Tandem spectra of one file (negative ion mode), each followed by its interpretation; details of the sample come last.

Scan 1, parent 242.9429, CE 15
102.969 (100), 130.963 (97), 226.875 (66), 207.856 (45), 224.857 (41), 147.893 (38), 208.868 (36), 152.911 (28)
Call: Reads as inorganic or metal-containing ion. This scan alone may not settle the call. Confidence 0.78. The spectrum may be mixed. Eluted at 8 s.

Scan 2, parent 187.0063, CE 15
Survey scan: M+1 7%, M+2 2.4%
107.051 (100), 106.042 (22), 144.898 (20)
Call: C7H7O4S-; most likely C7H8O4S as [M-H]-. No structure assigned. Confidence 0.95. Eluted at 16 s.
Ranked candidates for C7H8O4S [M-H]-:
  p-Cresol sulfate, Cc1ccc(OS(=O)(=O)O)cc1: 0.37
  o-cresol sulfate, Cc1ccccc1OS(=O)(=O)O: 0.06
  2-methyl-4-(trioxidanylsulfanyl)phenol, Cc1cc(SOOO)ccc1O: 0.03
  something else: 0.54
Annotated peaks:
  107.051: C7H7O-

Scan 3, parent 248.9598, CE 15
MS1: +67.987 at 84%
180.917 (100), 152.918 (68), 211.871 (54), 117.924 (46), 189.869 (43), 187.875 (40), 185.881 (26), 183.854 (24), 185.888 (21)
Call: Reads as inorganic or metal-containing ion. This scan alone may not settle the call. Confidence 0.78. Eluted at 22 s.

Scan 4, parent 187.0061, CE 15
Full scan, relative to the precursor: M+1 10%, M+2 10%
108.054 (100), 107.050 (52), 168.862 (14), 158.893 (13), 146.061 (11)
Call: The ion is C7H7O4S-. This scan alone may not settle the call. Much of the strong signal is not assigned to this ion. Eluted at 25 s.

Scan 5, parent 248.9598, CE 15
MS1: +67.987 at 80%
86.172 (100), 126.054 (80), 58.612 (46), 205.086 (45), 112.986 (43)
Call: Reads as inorganic or metal-containing ion. This scan alone may not settle the call. Confidence 0.78. Eluted at 29 s.

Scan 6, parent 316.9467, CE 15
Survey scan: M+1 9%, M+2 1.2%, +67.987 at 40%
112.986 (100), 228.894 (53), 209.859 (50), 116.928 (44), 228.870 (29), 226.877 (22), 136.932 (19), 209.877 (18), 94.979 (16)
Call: Reads as inorganic or metal-containing ion. This scan alone may not settle the call. Confidence 0.78. Eluted at 32 s.

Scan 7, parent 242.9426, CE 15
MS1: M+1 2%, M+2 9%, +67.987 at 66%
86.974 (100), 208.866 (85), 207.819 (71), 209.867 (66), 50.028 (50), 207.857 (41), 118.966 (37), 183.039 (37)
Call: Reads as inorganic or metal-containing ion. This scan alone may not settle the call. Confidence 0.78. Eluted at 32 s.

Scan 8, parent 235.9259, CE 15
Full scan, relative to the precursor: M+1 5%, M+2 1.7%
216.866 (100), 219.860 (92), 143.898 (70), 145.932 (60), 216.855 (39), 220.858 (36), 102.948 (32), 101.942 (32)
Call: Reads as inorganic or metal-containing ion. Confidence 0.80. Eluted at 33 s.

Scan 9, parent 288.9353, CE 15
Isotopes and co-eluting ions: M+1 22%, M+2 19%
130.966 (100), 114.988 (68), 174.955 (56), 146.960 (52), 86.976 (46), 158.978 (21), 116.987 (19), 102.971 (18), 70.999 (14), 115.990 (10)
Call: Reads as inorganic or metal-containing ion. Confidence 0.80. Eluted at 35 s.

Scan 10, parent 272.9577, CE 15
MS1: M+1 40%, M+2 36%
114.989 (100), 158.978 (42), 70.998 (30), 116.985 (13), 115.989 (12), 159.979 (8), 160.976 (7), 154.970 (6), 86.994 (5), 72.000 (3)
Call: Reads as inorganic or metal-containing ion. This scan alone may not settle the call. Confidence 0.78. Eluted at 36 s.

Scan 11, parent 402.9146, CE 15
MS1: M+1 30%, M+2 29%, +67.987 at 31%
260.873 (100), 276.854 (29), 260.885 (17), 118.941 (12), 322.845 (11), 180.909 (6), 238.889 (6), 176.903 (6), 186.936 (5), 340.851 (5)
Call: Reads as inorganic or metal-containing ion. Confidence 0.80. Eluted at 40 s.

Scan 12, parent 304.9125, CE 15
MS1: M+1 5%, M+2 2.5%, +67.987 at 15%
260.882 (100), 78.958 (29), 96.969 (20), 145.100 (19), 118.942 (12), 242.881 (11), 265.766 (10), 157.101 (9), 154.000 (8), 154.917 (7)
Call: Reads as inorganic or metal-containing ion. This scan alone may not settle the call. Confidence 0.78. Eluted at 40 s.

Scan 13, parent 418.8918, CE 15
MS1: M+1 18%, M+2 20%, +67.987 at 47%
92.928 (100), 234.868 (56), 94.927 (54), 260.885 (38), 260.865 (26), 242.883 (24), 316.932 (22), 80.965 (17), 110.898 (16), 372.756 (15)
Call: Reads as inorganic or metal-containing ion. This scan alone may not settle the call. Confidence 0.78. Eluted at 42 s.

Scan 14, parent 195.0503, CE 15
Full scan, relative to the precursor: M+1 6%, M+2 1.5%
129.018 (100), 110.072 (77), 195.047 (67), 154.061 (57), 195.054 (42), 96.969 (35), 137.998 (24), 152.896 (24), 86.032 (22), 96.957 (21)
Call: C6H11O7-; most likely C6H12O7 as [M-H]-. No structure assigned. Much of the strong signal is not assigned to this ion. Eluted at 44 s.

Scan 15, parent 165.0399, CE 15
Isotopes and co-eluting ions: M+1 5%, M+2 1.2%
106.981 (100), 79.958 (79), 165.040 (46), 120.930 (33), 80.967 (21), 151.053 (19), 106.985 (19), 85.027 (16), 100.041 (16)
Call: Tentative composition C5H9O6-. This scan alone may not settle the call. Much of the strong signal is not assigned to this ion. Eluted at 45 s.

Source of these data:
MS platform: Waters SYNAPT G2-S
